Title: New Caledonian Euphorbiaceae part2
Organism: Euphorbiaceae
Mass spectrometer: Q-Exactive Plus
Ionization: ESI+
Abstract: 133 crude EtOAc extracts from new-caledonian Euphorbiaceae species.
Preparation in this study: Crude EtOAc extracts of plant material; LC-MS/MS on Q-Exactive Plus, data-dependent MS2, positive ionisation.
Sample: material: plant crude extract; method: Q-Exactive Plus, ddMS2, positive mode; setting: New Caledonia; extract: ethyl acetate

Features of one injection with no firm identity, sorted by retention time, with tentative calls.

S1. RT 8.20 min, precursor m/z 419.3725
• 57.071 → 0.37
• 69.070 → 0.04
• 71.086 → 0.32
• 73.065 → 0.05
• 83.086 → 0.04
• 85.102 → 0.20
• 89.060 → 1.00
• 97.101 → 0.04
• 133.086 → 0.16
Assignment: Small ions: 89.060 C4H9O2+, 85.102 C6H13+, 71.086 C5H11+, 57.071 C4H9+. Often a marker: 89.060 (polyethylene glycol unit); isomers are possible. No formula scored well. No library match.

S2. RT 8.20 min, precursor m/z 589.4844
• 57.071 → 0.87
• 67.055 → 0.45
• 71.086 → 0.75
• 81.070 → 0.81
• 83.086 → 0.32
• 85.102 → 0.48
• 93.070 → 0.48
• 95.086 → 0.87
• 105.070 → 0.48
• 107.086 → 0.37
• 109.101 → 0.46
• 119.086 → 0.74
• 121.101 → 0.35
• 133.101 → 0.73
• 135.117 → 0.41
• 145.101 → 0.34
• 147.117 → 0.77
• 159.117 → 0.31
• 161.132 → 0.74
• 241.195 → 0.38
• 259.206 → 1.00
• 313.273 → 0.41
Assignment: Small ions: 161.132 C12H17+, 159.117 C12H15+, 147.117 C11H15+, 145.101 C11H13+, 135.117 C10H15+, 119.086 C9H11+, 109.101 C8H13+, 107.086 C8H11+, 105.070 C8H9+, 95.086 C7H11+, 93.070 C7H9+, 85.102 C6H13+, 83.086 C6H11+, 81.070 C6H9+, 71.086 C5H11+, 67.055 C5H7+. No formula scored well. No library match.

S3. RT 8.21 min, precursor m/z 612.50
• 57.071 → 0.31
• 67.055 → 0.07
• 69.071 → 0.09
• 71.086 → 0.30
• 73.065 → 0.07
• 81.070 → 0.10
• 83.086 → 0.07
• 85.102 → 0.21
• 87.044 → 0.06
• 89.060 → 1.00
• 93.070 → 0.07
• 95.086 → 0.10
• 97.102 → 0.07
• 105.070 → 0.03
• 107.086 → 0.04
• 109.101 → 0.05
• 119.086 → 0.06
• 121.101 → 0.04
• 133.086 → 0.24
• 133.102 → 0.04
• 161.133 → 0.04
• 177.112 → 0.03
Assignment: Small ions: 119.086 C9H11+, 97.102 C7H13+, 95.086 C7H11+, 93.070 C7H9+, 89.060 C4H9O2+, 87.044 C4H7O2+, 85.102 C6H13+, 83.086 C6H11+, 81.070 C6H9+, 73.065 C4H9O+, 71.086 C5H11+, 67.055 C5H7+. Often a marker: 89.060 (polyethylene glycol unit); isomers are possible. No formula scored well. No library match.

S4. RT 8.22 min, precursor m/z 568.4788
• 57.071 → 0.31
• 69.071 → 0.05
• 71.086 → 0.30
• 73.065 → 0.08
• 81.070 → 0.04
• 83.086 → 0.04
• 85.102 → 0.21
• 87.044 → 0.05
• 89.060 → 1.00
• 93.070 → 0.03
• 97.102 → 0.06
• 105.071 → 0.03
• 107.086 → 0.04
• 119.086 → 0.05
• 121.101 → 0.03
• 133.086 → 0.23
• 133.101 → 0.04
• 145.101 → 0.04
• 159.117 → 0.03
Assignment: Small ions: 97.102 C7H13+, 89.060 C4H9O2+, 87.044 C4H7O2+, 85.102 C6H13+, 73.065 C4H9O+, 71.086 C5H11+. Often a marker: 89.060 (polyethylene glycol unit); isomers are possible. No formula scored well. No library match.

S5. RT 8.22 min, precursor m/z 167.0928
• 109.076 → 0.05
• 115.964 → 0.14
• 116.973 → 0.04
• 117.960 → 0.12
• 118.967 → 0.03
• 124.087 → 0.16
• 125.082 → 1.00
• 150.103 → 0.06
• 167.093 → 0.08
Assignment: Small ions: 125.082 C5H9N4+, 124.087 C6H10N3+, 109.076 C6H9N2+. No formula scored well. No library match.

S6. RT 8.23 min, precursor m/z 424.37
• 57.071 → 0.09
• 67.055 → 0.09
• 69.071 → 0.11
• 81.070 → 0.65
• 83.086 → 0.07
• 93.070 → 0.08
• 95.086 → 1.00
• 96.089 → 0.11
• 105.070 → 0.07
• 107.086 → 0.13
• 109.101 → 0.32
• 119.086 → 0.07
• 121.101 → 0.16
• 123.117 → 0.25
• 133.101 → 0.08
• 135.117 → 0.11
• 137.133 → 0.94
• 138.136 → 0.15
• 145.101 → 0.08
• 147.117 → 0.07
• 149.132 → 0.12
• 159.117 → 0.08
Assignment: Small ions: 159.117 C12H15+, 149.132 C11H17+, 147.117 C11H15+, 145.101 C11H13+, 137.133 C10H17+, 135.117 C10H15+, 123.117 C9H15+, 119.086 C9H11+, 109.101 C8H13+, 107.086 C8H11+, 105.070 C8H9+, 95.086 C7H11+, 93.070 C7H9+, 83.086 C6H11+, 81.070 C6H9+, 69.071 C5H9+, 67.055 C5H7+. No formula scored well. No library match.

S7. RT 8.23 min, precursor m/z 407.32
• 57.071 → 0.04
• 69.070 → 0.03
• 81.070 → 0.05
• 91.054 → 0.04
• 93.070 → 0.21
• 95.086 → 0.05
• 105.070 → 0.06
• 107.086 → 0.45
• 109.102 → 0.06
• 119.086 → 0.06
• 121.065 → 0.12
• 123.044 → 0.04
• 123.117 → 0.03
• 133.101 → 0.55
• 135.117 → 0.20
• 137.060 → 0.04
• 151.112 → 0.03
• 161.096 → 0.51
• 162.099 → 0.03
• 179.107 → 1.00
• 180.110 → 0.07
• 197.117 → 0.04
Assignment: Small ions: 135.117 C10H15+, 121.065 C8H9O+, 119.086 C9H11+, 109.102 C8H13+, 107.086 C8H11+, 105.070 C8H9+, 95.086 C7H11+, 93.070 C7H9+, 81.070 C6H9+. No formula scored well. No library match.

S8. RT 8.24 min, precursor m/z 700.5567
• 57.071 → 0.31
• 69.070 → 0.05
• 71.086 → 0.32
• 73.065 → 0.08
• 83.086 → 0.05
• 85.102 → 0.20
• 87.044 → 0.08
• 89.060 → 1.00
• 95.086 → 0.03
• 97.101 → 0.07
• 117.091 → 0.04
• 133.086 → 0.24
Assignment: Small ions: 97.101 C7H13+, 89.060 C4H9O2+, 87.044 C4H7O2+, 85.102 C6H13+, 83.086 C6H11+, 73.065 C4H9O+, 71.086 C5H11+, 57.071 C4H9+. Often a marker: 89.060 (polyethylene glycol unit); isomers are possible. No formula scored well. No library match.

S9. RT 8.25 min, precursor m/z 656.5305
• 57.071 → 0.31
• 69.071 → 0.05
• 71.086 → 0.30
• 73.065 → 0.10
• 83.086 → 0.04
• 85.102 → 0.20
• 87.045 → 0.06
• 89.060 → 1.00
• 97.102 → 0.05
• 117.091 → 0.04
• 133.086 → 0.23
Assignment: Small ions: 97.102 C7H13+, 89.060 C4H9O2+, 87.045 C4H7O2+, 85.102 C6H13+, 73.065 C4H9O+, 71.086 C5H11+. Often a marker: 89.060 (polyethylene glycol unit); isomers are possible. No formula scored well. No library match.

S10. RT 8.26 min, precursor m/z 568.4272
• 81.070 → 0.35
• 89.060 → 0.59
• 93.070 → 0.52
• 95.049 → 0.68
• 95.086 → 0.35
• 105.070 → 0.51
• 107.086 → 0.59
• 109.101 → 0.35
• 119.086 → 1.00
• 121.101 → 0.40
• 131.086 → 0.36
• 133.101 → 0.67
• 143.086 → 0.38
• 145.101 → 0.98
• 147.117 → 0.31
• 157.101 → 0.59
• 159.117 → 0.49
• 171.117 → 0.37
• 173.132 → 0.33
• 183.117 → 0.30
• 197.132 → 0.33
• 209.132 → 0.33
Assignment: Small ions: 173.132 C13H17+, 171.117 C13H15+, 159.117 C12H15+, 157.101 C12H13+, 147.117 C11H15+, 145.101 C11H13+, 143.086 C11H11+, 131.086 C10H11+, 119.086 C9H11+, 109.101 C8H13+, 107.086 C8H11+, 105.070 C8H9+, 95.086 C7H11+, 95.049 C6H7O+, 93.070 C7H9+, 89.060 C4H9O2+, 81.070 C6H9+. Often a marker: 89.060 (polyethylene glycol unit); isomers are possible. No formula scored well. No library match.

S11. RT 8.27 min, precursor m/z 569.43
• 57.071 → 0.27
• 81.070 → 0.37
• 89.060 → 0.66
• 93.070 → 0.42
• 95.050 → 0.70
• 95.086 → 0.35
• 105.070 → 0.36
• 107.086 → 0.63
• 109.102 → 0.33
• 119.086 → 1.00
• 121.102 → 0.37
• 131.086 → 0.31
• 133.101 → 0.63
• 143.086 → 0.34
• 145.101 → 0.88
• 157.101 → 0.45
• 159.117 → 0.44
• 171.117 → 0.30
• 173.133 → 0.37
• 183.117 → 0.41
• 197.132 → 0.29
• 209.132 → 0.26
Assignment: Small ions: 173.133 C13H17+, 171.117 C13H15+, 159.117 C12H15+, 157.101 C12H13+, 145.101 C11H13+, 143.086 C11H11+, 131.086 C10H11+, 119.086 C9H11+, 109.102 C8H13+, 107.086 C8H11+, 105.070 C8H9+, 95.086 C7H11+, 95.050 C6H7O+, 93.070 C7H9+, 89.060 C4H9O2+, 81.070 C6H9+. Often a marker: 89.060 (polyethylene glycol unit); isomers are possible. No formula scored well. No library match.

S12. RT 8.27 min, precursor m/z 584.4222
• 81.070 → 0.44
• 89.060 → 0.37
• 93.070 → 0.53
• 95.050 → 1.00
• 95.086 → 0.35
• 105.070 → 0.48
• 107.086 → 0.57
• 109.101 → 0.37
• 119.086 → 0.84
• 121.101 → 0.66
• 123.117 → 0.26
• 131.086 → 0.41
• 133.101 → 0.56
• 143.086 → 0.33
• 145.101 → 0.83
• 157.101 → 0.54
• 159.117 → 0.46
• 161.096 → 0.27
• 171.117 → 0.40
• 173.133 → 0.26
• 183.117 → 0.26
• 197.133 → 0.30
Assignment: Small ions: 173.133 C13H17+, 171.117 C13H15+, 159.117 C12H15+, 157.101 C12H13+, 145.101 C11H13+, 143.086 C11H11+, 131.086 C10H11+, 123.117 C9H15+, 119.086 C9H11+, 109.101 C8H13+, 107.086 C8H11+, 105.070 C8H9+, 95.086 C7H11+, 95.050 C6H7O+, 93.070 C7H9+, 89.060 C4H9O2+, 81.070 C6H9+. Often a marker: 89.060 (polyethylene glycol unit); isomers are possible. No formula scored well. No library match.

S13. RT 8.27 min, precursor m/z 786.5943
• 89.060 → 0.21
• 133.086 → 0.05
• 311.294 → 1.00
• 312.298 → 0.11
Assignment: Small ions: 89.060 C4H9O2+. Often a marker: 89.060 (polyethylene glycol unit); isomers are possible. No formula scored well. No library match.

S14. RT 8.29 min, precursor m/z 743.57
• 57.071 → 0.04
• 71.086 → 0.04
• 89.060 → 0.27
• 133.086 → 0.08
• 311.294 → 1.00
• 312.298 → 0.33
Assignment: Tentative composition C38H80NO12+. The selected precursor is its M+1 isotope peak. Confidence 0.71.

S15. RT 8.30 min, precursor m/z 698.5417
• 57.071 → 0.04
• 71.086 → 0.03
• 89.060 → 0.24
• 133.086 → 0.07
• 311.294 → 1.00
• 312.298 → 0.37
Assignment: Small ions: 89.060 C4H9O2+. Often a marker: 89.060 (polyethylene glycol unit); isomers are possible. No formula scored well. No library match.

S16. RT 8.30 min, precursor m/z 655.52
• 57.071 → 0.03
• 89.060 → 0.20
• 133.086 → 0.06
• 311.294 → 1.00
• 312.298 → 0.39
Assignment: Small ions: 89.060 C4H9O2+. Often a marker: 89.060 (polyethylene glycol unit); isomers are possible. No formula scored well. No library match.

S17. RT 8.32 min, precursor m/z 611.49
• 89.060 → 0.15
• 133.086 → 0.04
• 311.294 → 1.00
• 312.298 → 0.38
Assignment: Tentative composition C32H68NO9+. The selected precursor is its M+1 isotope peak. Confidence 0.54.

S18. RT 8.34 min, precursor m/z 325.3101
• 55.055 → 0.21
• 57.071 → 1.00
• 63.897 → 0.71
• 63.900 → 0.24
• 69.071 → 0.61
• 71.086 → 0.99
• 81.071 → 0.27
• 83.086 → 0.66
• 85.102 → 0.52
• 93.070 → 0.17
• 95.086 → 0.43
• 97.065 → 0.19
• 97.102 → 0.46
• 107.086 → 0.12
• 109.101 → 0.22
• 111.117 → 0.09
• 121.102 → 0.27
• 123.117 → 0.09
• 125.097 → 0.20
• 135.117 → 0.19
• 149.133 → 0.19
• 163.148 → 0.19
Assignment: Small ions: 125.097 C8H13O+, 123.117 C9H15+, 111.117 C8H15+, 109.101 C8H13+, 107.086 C8H11+, 97.102 C7H13+, 97.065 C6H9O+, 95.086 C7H11+, 93.070 C7H9+, 85.102 C6H13+, 83.086 C6H11+, 81.071 C6H9+, 71.086 C5H11+. No formula scored well. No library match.

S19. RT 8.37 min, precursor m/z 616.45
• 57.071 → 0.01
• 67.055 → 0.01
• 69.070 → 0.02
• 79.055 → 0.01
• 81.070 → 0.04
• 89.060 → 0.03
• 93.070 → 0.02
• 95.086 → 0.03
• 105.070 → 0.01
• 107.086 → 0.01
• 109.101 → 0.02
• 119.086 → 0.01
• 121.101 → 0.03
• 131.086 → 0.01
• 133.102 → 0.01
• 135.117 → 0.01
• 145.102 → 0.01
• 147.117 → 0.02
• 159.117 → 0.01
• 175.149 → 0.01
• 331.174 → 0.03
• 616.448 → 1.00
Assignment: Small ions: 159.117 C12H15+, 147.117 C11H15+, 145.102 C11H13+, 135.117 C10H15+, 131.086 C10H11+, 119.086 C9H11+, 109.101 C8H13+, 107.086 C8H11+, 105.070 C8H9+, 95.086 C7H11+, 93.070 C7H9+, 89.060 C4H9O2+, 81.070 C6H9+, 79.055 C6H7+, 69.070 C5H9+, 67.055 C5H7+, 57.071 C4H9+. Often a marker: 89.060 (polyethylene glycol unit); isomers are possible. No formula scored well. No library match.

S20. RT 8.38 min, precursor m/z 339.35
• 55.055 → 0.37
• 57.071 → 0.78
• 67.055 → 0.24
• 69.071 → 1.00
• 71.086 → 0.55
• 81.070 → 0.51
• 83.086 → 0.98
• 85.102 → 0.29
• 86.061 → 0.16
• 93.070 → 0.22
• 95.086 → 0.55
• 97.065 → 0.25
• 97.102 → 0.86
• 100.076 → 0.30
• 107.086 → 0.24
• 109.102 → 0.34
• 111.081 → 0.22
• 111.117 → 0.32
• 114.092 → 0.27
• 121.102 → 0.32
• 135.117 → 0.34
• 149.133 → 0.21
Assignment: Small ions: 135.117 C10H15+, 114.092 C6H12NO+, 111.117 C8H15+, 111.081 C7H11O+, 109.102 C8H13+, 107.086 C8H11+, 100.076 C5H10NO+, 97.102 C7H13+, 97.065 C6H9O+, 95.086 C7H11+, 93.070 C7H9+, 86.061 C4H8NO+, 85.102 C6H13+, 83.086 C6H11+, 81.070 C6H9+, 71.086 C5H11+, 69.071 C5H9+. No formula scored well. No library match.

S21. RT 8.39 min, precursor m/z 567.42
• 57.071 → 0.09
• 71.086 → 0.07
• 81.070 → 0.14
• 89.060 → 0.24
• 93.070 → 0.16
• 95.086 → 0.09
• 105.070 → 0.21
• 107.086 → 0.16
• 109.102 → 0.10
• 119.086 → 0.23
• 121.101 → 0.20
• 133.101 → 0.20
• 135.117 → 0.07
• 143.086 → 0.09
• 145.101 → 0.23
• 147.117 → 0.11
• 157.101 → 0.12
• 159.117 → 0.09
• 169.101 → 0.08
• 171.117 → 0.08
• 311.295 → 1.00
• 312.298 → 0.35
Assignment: Small ions: 171.117 C13H15+, 169.101 C13H13+, 159.117 C12H15+, 157.101 C12H13+, 147.117 C11H15+, 145.101 C11H13+, 143.086 C11H11+, 135.117 C10H15+, 119.086 C9H11+, 109.102 C8H13+, 107.086 C8H11+, 105.070 C8H9+, 95.086 C7H11+, 93.070 C7H9+, 89.060 C4H9O2+, 81.070 C6H9+, 71.086 C5H11+. Often a marker: 89.060 (polyethylene glycol unit); isomers are possible. No formula scored well. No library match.

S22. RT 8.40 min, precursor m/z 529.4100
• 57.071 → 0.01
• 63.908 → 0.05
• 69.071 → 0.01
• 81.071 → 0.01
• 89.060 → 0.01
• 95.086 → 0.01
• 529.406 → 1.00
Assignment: Small ions: 95.086 C7H11+, 89.060 C4H9O2+, 81.071 C6H9+, 69.071 C5H9+. Often a marker: 89.060 (polyethylene glycol unit); isomers are possible. No formula scored well. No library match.
